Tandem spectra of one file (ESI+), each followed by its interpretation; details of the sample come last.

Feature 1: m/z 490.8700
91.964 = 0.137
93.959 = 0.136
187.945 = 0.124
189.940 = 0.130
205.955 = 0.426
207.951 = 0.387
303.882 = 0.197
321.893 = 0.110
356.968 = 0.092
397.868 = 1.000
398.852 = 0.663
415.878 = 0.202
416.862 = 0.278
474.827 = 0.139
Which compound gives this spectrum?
Likely inorganic or metal-containing ion. Confidence 0.80. Elutes at 5.4 min.

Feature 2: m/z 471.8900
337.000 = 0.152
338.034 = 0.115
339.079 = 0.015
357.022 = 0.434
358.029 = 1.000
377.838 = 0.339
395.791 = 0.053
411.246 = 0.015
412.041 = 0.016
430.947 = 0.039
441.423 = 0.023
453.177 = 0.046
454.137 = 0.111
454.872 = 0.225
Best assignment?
Likely inorganic or metal-containing ion. A better scan would help confirm this. Confidence 0.78. Elutes at 5.4 min.

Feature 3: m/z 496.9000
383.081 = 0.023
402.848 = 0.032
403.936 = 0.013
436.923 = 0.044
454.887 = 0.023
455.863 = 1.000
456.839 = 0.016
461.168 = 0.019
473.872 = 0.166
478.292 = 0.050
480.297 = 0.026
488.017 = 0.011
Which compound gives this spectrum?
Likely inorganic or metal-containing ion. A better scan would help confirm this. Confidence 0.69. Elutes at 5.5 min.

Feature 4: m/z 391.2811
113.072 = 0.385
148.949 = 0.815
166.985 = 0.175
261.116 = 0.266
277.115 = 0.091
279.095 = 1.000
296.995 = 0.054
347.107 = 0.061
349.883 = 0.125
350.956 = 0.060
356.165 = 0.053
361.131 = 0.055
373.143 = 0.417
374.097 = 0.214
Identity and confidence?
Tentative composition C24H39O4+. A better scan would help confirm this. Some main peaks are unassigned, so the spectrum may be mixed. Elutes at 5.5 min.

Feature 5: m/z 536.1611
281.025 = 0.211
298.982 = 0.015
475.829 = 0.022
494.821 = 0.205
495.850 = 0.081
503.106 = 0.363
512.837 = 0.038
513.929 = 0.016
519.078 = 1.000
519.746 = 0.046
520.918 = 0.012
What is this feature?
Likely siloxane background ion. A better scan would help confirm this. Confidence 0.93. Elutes at 5.7 min.

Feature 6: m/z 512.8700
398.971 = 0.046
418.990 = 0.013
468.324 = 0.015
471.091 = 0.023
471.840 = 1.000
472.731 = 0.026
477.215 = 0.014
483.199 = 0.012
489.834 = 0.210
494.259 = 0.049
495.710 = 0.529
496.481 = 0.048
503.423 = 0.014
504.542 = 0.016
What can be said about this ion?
Likely inorganic or metal-containing ion. Confidence 0.80. Elutes at 5.8 min.

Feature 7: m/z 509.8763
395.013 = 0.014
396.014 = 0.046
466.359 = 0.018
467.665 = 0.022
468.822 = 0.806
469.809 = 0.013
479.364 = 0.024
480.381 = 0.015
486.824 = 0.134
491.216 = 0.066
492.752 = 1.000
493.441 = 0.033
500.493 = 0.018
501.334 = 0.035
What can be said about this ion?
Likely inorganic or metal-containing ion. A better scan would help confirm this. Confidence 0.78. Elutes at 5.8 min.

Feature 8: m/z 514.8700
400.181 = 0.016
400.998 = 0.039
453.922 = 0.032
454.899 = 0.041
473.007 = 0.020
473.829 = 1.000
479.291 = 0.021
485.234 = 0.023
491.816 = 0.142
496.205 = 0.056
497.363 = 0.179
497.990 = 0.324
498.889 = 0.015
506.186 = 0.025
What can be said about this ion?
Likely inorganic or metal-containing ion. A better scan would help confirm this. Confidence 0.72. Elutes at 5.9 min.

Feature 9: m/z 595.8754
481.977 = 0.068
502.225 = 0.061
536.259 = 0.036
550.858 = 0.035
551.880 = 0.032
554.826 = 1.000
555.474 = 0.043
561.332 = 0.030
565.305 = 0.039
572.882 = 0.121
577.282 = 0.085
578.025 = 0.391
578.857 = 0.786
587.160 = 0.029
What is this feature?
Likely inorganic or metal-containing ion. A better scan would help confirm this. Confidence 0.76. Elutes at 5.9 min.

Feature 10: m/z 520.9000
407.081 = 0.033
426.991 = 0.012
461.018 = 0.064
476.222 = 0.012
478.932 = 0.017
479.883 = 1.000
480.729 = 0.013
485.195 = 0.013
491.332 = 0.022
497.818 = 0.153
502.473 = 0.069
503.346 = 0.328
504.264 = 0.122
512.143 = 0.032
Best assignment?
Likely inorganic or metal-containing ion. A better scan would help confirm this. Confidence 0.72. Elutes at 6.0 min.

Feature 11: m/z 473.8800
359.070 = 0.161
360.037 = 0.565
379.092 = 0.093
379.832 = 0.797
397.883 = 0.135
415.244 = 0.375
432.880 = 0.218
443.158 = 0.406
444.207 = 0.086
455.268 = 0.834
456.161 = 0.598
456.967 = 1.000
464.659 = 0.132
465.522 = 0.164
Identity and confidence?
Likely inorganic or metal-containing ion. A better scan would help confirm this. Confidence 0.77. Elutes at 6.2 min.

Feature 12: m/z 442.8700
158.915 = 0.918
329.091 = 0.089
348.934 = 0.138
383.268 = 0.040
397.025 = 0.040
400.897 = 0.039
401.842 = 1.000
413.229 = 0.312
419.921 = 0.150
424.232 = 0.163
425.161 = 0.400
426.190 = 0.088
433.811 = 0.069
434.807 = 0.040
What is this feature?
Likely inorganic or metal-containing ion. A better scan would help confirm this. Confidence 0.78. Elutes at 6.2 min.

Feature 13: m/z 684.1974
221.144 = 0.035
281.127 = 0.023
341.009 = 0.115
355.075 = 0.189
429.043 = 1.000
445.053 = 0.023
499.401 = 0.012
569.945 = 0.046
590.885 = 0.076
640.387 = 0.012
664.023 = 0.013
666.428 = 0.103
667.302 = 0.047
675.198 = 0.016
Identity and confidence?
Likely siloxane background ion. A better scan would help confirm this. Confidence 0.93. Elutes at 6.3 min.

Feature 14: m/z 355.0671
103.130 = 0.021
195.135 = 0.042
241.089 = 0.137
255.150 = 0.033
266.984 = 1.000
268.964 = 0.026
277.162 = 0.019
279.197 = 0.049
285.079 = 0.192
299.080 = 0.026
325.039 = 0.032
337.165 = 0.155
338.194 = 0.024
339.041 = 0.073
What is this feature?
Likely siloxane background ion. A better scan would help confirm this. Confidence 0.93. Elutes at 6.4 min.

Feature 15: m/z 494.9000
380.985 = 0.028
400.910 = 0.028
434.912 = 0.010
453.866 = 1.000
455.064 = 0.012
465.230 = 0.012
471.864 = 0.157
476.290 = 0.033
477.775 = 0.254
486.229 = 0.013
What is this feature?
Likely inorganic or metal-containing ion. A better scan would help confirm this. Confidence 0.77. Elutes at 6.4 min.

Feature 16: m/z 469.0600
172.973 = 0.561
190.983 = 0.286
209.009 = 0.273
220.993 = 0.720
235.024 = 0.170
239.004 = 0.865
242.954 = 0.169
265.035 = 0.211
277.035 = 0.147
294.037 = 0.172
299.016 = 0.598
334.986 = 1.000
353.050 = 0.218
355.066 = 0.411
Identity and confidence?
Likely metal adduct ion. Confidence 0.51. Elutes at 6.4 min.

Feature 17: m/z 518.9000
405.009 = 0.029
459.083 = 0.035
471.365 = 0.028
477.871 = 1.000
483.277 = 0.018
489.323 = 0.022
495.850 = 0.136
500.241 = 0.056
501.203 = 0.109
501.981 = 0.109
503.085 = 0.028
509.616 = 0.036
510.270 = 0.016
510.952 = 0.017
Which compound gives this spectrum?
Likely inorganic or metal-containing ion. A better scan would help confirm this. Confidence 0.78. Elutes at 6.5 min.

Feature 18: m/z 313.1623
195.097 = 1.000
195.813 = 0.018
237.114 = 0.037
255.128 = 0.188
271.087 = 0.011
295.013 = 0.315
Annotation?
Tentative composition C16H25O6+. A better scan would help confirm this. Some main peaks are unassigned, so the spectrum may be mixed. Elutes at 6.5 min.

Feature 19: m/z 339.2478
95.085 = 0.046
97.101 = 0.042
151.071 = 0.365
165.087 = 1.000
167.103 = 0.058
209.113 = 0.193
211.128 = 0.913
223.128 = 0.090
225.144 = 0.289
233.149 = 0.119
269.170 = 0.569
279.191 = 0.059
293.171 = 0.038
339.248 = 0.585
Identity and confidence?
Formula candidates: C18H36NaO4+ (score 0.17, explains 90%). Elutes at 6.5 min.

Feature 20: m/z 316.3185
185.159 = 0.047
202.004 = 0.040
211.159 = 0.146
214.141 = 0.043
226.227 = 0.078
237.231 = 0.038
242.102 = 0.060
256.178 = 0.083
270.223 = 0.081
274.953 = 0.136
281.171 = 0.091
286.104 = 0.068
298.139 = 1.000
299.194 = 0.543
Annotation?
Tentative composition C19H42NO2+. Some main peaks are unassigned, so the spectrum may be mixed. Elutes at 6.6 min.

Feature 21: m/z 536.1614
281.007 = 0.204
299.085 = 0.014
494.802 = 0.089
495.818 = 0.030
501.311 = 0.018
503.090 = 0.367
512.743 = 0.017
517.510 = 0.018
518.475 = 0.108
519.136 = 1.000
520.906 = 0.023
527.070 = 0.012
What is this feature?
Likely siloxane background ion. A better scan would help confirm this. Confidence 0.93. Elutes at 6.8 min.

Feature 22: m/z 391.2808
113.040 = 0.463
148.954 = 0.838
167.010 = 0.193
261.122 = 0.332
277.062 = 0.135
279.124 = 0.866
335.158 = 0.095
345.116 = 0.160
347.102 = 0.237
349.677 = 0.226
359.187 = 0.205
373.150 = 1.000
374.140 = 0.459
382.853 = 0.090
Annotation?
Tentative composition C24H39O4+. A better scan would help confirm this. Some main peaks are unassigned, so the spectrum may be mixed. Elutes at 6.9 min.

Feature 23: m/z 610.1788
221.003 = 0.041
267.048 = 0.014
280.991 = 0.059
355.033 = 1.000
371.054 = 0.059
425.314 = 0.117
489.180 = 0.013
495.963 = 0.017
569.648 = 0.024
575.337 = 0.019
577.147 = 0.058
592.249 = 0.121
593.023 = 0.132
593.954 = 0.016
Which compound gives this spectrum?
Likely siloxane background ion. A better scan would help confirm this. Confidence 0.93. Elutes at 6.9 min.

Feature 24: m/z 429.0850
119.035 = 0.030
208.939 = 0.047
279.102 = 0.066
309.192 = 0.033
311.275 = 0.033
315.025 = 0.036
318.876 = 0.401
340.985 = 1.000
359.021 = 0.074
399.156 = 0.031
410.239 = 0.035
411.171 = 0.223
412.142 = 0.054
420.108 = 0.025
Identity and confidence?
Likely siloxane background ion. A better scan would help confirm this. Confidence 0.93. Elutes at 7.0 min.

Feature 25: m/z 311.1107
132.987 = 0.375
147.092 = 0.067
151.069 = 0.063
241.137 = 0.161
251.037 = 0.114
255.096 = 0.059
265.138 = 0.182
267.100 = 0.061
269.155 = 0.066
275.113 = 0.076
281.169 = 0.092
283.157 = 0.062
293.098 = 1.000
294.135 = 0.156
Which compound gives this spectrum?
Tentative composition C16H15N4O3+. A better scan would help confirm this. Elutes at 7.1 min.

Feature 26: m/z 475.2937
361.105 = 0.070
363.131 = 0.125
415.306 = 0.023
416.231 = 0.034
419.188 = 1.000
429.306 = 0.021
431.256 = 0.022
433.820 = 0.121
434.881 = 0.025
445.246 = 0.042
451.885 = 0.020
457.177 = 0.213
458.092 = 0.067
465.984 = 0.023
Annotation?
Tentative composition C28H44O4P+. A better scan would help confirm this. Some main peaks are unassigned, so the spectrum may be mixed. Elutes at 7.2 min.

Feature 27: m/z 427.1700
111.043 = 0.135 C6H7O2+
119.048 = 0.326 C8H7O+
119.085 = 0.251 C9H11+
129.054 = 0.300 C6H9O3+
131.048 = 0.449 C9H7O+
133.064 = 1.000 C9H9O+
135.079 = 0.253 C9H11O+
147.043 = 0.434 C9H7O2+
149.059 = 0.340 C9H9O2+
163.038 = 0.076 C9H7O3+
263.104 = 0.107
277.105 = 0.084 C15H17O5+
281.114 = 0.070 C18H17O3+
427.172 = 0.682 C22H28NaO7+ precursor
What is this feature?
Tentative composition C22H28NaO7+. A better scan would help confirm this. Confidence 0.57. Elutes at 7.2 min.

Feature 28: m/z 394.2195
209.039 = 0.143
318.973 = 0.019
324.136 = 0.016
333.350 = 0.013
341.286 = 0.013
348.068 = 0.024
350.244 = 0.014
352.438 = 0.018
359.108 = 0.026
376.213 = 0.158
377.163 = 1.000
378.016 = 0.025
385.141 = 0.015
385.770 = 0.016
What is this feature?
Composition C21H32NO6+; not identified further. A better scan would help confirm this. Some main peaks are unassigned, so the spectrum may be mixed. Elutes at 7.3 min.

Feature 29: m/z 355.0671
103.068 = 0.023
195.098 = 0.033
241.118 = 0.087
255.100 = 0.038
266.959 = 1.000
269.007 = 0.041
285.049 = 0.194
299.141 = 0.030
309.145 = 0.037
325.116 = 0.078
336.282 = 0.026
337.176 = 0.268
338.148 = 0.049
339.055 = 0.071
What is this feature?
Likely siloxane background ion. A better scan would help confirm this. Confidence 0.93. Elutes at 7.4 min.

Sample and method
Organism: Homo sapiens
MS platform: LTQ Orbitrap Velos
Preparation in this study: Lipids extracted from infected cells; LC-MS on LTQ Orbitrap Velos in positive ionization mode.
This injection: method: lipidomics, positive ionization, LTQ Orbitrap Velos; time: 24 h post-infection; material: cells; treatment: icSARS-CoV infection; strain: 2B4; dose: MOI 5
Title: Lipidomics charactarization of SARS infected 2B4 cells positive ionization
MassIVE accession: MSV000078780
